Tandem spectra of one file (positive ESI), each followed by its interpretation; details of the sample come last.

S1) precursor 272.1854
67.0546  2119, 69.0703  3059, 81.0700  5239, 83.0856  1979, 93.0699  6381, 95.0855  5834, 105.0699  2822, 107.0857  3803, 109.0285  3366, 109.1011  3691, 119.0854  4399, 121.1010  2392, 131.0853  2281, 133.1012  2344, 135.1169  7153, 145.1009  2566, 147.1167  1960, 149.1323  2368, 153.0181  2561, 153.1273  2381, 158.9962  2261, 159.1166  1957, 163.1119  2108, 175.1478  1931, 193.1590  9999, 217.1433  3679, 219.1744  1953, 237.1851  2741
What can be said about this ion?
C14H26NO4+; most likely C14H22O4 as [M+NH4]+. No structure assigned. Eluted at 200 s.
Peak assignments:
- 217.1433 C11H21O4+
- 193.1590 C13H21O+
- 175.1478 C13H19+
- 163.1119 C11H15O+
- 159.1166 C12H15+
- 153.1273 C10H17O+
- 149.1323 C11H17+
- 147.1167 C11H15+
- 145.1009 C11H13+
- 135.1169 C10H15+
- 133.1012 C10H13+
- 131.0853 C10H11+
- 121.1010 C9H13+
- 119.0854 C9H11+
- 109.1011 C8H13+
- 109.0285 C6H5O2+
- 107.0857 C8H11+
- 105.0699 C8H9+
- 95.0855 C7H11+
- 93.0699 C7H9+
- 83.0856 C6H11+
- 81.0700 C6H9+
- 69.0703 C5H9+
- 67.0546 C5H7+

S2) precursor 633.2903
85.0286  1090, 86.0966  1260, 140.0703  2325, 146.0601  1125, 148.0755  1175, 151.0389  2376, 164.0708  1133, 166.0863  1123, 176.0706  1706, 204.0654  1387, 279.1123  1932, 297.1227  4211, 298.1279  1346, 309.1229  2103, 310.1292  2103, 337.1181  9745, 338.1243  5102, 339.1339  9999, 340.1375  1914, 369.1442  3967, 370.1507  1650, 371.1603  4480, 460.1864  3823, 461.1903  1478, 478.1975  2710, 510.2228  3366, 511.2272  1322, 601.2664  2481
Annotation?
[M+H]+ of C34H40N4O8; best candidate, uncertain: C=CC1=C(C)C(Cc2[nH]c(C3c4[nH]c(CC5NC(=O)C(C)=C5CCO)c(C)c4C(=O)C3C(=O)OC)c(CCC(=O)O)c2C)NC1=O. Likely class: Tetrapyrroles and derivatives. Eluted at 203 s.
Peak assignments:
- 601.2664 C33H37N4O7+
- 510.2228 C27H32N3O7+
- 478.1975 C26H28N3O6+
- 460.1864 C26H26N3O5+
- 371.1603 C20H23N2O5+
- 370.1507 C17H24NO8+
- 369.1442 C20H21N2O5+
- 339.1339 C19H19N2O4+
- 338.1243 C16H20NO7+
- 337.1181 C19H17N2O4+
- 310.1292 C15H20NO6+
- 309.1229 C18H17N2O3+
- 297.1227 C17H17N2O3+
- 279.1123 C17H15N2O2+
- 204.0654 C11H10NO3+
- 176.0706 C10H10NO2+
- 166.0863 C9H12NO2+
- 164.0708 C9H10NO2+
- 151.0389 C8H7O3+
- 148.0755 C9H10NO+
- 146.0601 C9H8NO+
- 140.0703 C7H10NO2+
- 86.0966 C5H12N+
- 85.0286 C4H5O2+
Ranked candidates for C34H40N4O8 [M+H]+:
- C=CC1=C(C)C(Cc2[nH]c(C3c4[nH]c(CC5NC(=O)C(C)=C5CCO)c(C)c4C(=O)C3C(=O)OC)c(CCC(=O)O)c2C)NC1=O: 65%
- not listed: 35%

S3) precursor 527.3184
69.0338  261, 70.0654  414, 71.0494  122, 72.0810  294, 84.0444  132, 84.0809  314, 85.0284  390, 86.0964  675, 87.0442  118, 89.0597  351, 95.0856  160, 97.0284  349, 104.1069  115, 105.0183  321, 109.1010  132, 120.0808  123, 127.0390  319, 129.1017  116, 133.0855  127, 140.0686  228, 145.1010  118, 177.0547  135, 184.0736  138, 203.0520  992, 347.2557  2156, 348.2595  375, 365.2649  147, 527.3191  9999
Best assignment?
Losses from the precursor: C6H12O6 to 347.2557. Small ions: 145.1010 C11H13+, 120.0808 C8H10N+, 109.1010 C8H13+, 105.0183 C3H5O4+, 104.1069 C5H14NO+, 95.0856 C7H11+, 89.0597 C4H9O2+, 87.0442 C4H7O2+, 86.0964 C5H12N+, 85.0284 C4H5O2+, 84.0809 C5H10N+, 84.0444 C4H6NO+, 72.0810 C4H10N+, 71.0494 C4H7O+, 70.0654 C4H8N+, 69.0338 C4H5O+. Possible markers: 89.0597 (polyethylene glycol unit), 70.0654 (proline immonium). No confident formula. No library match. Eluted at 202 s.

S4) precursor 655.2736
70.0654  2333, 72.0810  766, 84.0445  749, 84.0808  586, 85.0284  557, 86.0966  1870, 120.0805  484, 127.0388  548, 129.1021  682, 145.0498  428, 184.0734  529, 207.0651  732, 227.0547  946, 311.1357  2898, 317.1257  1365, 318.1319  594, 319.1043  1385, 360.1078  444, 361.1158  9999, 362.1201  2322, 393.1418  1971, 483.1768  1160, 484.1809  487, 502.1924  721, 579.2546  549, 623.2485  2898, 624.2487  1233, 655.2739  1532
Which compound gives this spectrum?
Best ion formula, uncertain: C34H40N4NaO8+. Eluted at 203 s.
Peak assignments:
- 655.2739 C34H40N4NaO8+ precursor
- 623.2485 C33H36N4NaO7+
- 502.1924 C26H29N3NaO6+
- 360.1078 C18H18NO7+
- 184.0734 C10H11NNaO+
- 145.0498 C6H9O4+
- 129.1021 C6H13N2O+
- 127.0388 C6H7O3+
- 120.0805 C8H10N+
- 86.0966 C5H12N+
- 85.0284 C4H5O2+
- 84.0808 C5H10N+
- 84.0445 C4H6NO+
- 72.0810 C4H10N+
- 70.0654 C4H8N+
Ranked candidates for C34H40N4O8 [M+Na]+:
- C=CC1=C(C)C(Cc2[nH]c(C3c4[nH]c(CC5NC(=O)C(C)=C5CCO)c(C)c4C(=O)C3C(=O)OC)c(CCC(=O)O)c2C)NC1=O: 44%
- not listed: 56%

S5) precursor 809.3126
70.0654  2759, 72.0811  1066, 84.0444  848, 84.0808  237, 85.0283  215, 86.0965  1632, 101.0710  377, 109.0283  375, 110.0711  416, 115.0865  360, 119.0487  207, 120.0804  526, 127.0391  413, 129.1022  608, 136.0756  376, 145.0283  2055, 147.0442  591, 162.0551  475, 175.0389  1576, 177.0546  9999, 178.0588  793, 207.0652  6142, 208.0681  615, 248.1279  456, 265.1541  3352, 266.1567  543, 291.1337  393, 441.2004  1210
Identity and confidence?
Small ions: 120.0804 C8H10N+, 86.0965 C5H12N+, 84.0444 C4H6NO+, 72.0811 C4H10N+, 70.0654 C4H8N+. Possible markers: 86.0965 (leucine or isoleucine immonium), 70.0654 (proline immonium). No confident formula. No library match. Eluted at 203 s.

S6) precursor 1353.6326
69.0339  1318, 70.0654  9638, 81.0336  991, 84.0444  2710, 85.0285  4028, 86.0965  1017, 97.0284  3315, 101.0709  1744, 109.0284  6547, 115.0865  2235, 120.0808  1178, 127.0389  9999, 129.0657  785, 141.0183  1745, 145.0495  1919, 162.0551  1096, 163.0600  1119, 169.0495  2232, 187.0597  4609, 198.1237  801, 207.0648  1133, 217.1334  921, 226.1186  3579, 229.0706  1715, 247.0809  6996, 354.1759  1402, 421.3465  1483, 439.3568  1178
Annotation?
Small ions: 129.0657 C5H9N2O2+, 120.0808 C8H10N+, 115.0865 C5H11N2O+, 101.0709 C4H9N2O+, 86.0965 C5H12N+, 85.0285 C4H5O2+, 84.0444 C4H6NO+, 70.0654 C4H8N+, 69.0339 C4H5O+. Possible markers: 84.0444 (glutamate or glutamine fragment), 70.0654 (proline immonium). No confident formula. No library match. Eluted at 198 s.

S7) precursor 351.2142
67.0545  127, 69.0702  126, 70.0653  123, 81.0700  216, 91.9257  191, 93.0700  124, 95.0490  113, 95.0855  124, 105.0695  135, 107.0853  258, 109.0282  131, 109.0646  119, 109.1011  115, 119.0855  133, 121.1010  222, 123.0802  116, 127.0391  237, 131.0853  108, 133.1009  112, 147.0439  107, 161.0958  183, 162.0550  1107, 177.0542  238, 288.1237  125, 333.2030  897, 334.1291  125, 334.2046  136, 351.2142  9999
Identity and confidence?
Losses from the precursor: H2O to 333.2030. Small ions: 133.1009 C10H13+, 131.0853 C10H11+, 121.1010 C9H13+, 119.0855 C9H11+, 109.1011 C8H13+, 107.0853 C8H11+, 105.0695 C8H9+, 95.0855 C7H11+, 93.0700 C7H9+, 81.0700 C6H9+, 70.0653 C4H8N+, 69.0702 C5H9+, 67.0545 C5H7+. No confident formula. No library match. Eluted at 199 s.

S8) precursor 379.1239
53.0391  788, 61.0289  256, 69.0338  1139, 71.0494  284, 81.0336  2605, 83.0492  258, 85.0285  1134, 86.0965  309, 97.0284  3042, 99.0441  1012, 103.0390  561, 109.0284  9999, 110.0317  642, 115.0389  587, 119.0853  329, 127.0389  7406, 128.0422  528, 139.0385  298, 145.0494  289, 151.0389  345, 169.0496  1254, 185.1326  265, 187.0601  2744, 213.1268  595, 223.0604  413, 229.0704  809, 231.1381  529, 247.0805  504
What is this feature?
C15H23O11+; most likely C15H22O11 as [M+H]+. No structure assigned. Eluted at 201 s.
Peak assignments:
- 247.0805 C10H15O7+
- 229.0704 C10H13O6+
- 187.0601 C8H11O5+
- 169.0496 C8H9O4+
- 127.0389 C6H7O3+
- 115.0389 C5H7O3+
- 109.0284 C6H5O2+
- 103.0390 C4H7O3+
- 99.0441 C5H7O2+
- 97.0284 C5H5O2+
- 85.0285 C4H5O2+
- 81.0336 C5H5O+
- 69.0338 C4H5O+
- 53.0391 C4H5+

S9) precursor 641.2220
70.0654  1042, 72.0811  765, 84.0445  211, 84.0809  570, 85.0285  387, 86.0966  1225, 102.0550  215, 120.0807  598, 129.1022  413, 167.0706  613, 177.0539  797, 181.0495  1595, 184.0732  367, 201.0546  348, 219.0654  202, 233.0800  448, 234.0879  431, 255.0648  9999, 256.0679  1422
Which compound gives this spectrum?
Small ions: 120.0807 C8H10N+, 86.0966 C5H12N+, 84.0809 C5H10N+, 72.0811 C4H10N+, 70.0654 C4H8N+. No confident formula. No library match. Eluted at 199 s.

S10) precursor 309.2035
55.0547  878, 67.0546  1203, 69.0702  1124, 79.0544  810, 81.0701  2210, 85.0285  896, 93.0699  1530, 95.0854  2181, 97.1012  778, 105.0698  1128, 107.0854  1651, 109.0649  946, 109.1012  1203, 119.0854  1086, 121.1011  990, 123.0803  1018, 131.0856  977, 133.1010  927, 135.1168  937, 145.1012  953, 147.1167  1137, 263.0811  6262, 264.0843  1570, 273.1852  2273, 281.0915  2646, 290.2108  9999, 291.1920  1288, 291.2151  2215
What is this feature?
Best ion formula, uncertain: C18H29O4+. A better scan would help confirm this. Eluted at 198 s.

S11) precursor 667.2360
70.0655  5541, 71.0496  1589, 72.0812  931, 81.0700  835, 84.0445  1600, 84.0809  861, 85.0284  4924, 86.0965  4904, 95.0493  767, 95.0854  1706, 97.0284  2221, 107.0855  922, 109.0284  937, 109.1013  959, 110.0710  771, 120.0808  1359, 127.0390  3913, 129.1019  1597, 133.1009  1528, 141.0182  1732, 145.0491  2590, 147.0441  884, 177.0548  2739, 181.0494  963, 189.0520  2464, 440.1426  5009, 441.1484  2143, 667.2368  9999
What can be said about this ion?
Small ions: 133.1009 C10H13+, 120.0808 C8H10N+, 110.0710 C5H8N3+, 109.1013 C8H13+, 107.0855 C8H11+, 95.0854 C7H11+, 86.0965 C5H12N+, 85.0284 C4H5O2+, 84.0809 C5H10N+, 84.0445 C4H6NO+, 81.0700 C6H9+, 72.0812 C4H10N+, 71.0496 C4H7O+, 70.0655 C4H8N+. Possible markers: 120.0808 (phenylalanine immonium), 86.0965 (leucine or isoleucine immonium), 84.0809 (lysine or pipecolate immonium). No confident formula. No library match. Eluted at 205 s.

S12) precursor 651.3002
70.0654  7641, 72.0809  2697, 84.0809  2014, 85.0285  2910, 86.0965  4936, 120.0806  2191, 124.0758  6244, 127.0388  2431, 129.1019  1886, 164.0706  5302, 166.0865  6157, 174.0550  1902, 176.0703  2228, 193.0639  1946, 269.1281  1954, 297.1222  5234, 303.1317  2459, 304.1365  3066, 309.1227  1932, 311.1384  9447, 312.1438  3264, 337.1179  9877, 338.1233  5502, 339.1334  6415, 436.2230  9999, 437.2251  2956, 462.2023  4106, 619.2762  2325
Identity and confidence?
Losses from the precursor: CH4O to 619.2762. Small ions: 120.0806 C8H10N+, 86.0965 C5H12N+, 85.0285 C4H5O2+, 84.0809 C5H10N+, 72.0809 C4H10N+, 70.0654 C4H8N+. Possible markers: 120.0806 (phenylalanine immonium), 86.0965 (leucine or isoleucine immonium), 84.0809 (lysine or pipecolate immonium). No confident formula. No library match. Eluted at 200 s.

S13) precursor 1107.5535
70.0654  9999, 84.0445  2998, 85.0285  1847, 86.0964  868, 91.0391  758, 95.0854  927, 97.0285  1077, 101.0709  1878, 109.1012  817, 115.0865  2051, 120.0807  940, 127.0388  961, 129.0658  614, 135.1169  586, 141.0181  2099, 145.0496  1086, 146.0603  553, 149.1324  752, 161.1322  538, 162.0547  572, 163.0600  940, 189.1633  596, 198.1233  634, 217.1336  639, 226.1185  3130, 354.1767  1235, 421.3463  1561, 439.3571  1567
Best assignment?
Small ions: 161.1322 C12H17+, 149.1324 C11H17+, 135.1169 C10H15+, 129.0658 C5H9N2O2+, 120.0807 C8H10N+, 115.0865 C5H11N2O+, 109.1012 C8H13+, 101.0709 C4H9N2O+, 95.0854 C7H11+, 91.0391 C3H7O3+, 86.0964 C5H12N+, 85.0285 C4H5O2+, 84.0445 C4H6NO+, 70.0654 C4H8N+. Possible markers: 84.0445 (glutamate or glutamine fragment), 70.0654 (proline immonium). No confident formula. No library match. Eluted at 198 s.

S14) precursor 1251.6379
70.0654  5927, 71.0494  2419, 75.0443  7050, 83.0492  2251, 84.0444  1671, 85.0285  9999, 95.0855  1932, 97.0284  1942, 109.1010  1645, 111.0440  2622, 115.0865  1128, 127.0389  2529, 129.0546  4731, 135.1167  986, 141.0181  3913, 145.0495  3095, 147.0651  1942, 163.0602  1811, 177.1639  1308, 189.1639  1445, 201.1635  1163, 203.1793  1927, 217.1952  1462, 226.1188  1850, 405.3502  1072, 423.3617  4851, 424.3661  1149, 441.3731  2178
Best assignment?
Small ions: 135.1167 C10H15+, 115.0865 C5H11N2O+, 109.1010 C8H13+, 95.0855 C7H11+, 85.0285 C4H5O2+, 84.0444 C4H6NO+, 75.0443 C3H7O2+, 71.0494 C4H7O+, 70.0654 C4H8N+. Possible markers: 84.0444 (glutamate or glutamine fragment), 70.0654 (proline immonium). No confident formula. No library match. Eluted at 199 s.

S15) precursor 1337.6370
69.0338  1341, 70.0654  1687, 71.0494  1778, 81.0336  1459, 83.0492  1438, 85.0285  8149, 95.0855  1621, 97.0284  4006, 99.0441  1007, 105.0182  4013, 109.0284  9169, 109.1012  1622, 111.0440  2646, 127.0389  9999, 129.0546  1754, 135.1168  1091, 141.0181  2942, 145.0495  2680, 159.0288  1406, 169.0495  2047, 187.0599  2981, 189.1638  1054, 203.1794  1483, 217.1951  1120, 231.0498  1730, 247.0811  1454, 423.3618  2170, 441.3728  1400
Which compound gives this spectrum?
Small ions: 135.1168 C10H15+, 109.1012 C8H13+, 105.0182 C3H5O4+, 95.0855 C7H11+, 85.0285 C4H5O2+, 71.0494 C4H7O+, 70.0654 C4H8N+, 69.0338 C4H5O+. Possible markers: 70.0654 (proline immonium). No confident formula. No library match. Eluted at 204 s.

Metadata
Source: Mus musculus
Mass spectrometer: Q Exactive
Preparation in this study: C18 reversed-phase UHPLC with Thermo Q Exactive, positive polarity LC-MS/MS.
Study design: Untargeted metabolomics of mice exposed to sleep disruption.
Treatment: sleep disruption (group not specified)
Method: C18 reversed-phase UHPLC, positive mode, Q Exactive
Strain: C57BL/6N
Project: ONR MouseStudy
